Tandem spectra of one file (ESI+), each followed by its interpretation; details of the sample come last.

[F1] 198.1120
> ion at 113.964, 4
> ion at 115.964, 9
> ion at 125.002, 7
> ion at 133.035, 3
> ion at 136.076, 18 = C8H10NO+ loss of C2H6O2
> ion at 138.055, 4
> ion at 152.107, 100 = C9H14NO+ loss of CH2O2
> ion at 156.050, 3
> ion at 156.102, 13 = C8H14NO2+ loss of C2H2O
> ion at 157.106, 3
> ion at 158.003, 6
> ion at 180.066, 13
> ion at 180.102, 57 = C10H14NO2+ loss of H2O
> ion at 198.112, 4 = C10H16NO3+ precursor
What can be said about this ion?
C10H16NO3+; most likely C10H15NO3 as [M+H]+. No structure assigned. tR 3.2 min.

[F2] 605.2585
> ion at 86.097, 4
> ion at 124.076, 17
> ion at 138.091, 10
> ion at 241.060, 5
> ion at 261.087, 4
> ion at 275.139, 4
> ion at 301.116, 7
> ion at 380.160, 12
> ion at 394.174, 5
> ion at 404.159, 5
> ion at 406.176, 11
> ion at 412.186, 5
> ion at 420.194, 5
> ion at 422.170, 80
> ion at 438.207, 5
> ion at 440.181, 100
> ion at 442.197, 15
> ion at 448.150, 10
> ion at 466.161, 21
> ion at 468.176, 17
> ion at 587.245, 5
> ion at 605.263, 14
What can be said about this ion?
By mass alone: 138.091 C8H12NO+, 124.076 C7H10NO+. Candidate ion formulas, none certain: C32H37N4O8+ (score 0.17, explains 97%); C23H47N2O12P2+ (score 0.15, explains 94%). tR 3.2 min.

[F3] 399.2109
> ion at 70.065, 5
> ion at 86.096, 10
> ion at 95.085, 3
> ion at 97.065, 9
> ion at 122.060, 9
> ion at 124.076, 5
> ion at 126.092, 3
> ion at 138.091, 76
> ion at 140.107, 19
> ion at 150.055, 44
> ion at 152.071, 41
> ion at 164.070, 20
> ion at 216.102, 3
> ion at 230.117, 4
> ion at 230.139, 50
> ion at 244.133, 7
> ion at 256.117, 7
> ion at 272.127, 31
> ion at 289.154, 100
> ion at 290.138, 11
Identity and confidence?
Candidate ion formulas, none certain: C19H31N2O7+ (score 0.70, explains 95%). If C19H31N2O7+: assigned ions: 290.138 C16H20NO4+, 289.154 C16H21N2O3+, 272.127 C16H18NO3+, 256.117 C12H18NO5+, 230.139 C11H20NO4+, 164.070 C9H10NO2+, 152.071 C8H10NO2+, 150.055 C8H8NO2+, 140.107 C8H14NO+, 138.091 C8H12NO+, 124.076 C7H10NO+, 122.060 C7H8NO+, 97.065 C6H9O+, 86.096 C5H12N+, 70.065 C4H8N+. tR 3.2 min.

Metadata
Source: Mandrillus sphinx
Acquired on: Q Exactive
Preparation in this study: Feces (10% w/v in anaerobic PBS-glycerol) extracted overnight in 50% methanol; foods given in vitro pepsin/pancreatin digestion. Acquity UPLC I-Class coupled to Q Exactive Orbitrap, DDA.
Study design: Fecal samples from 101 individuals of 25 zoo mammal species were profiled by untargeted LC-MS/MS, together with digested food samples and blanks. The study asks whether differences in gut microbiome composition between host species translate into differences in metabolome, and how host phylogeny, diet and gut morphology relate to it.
This injection: material: feces; extract: 50% methanol; method: LC-MS/MS, Q Exactive, DDA
Data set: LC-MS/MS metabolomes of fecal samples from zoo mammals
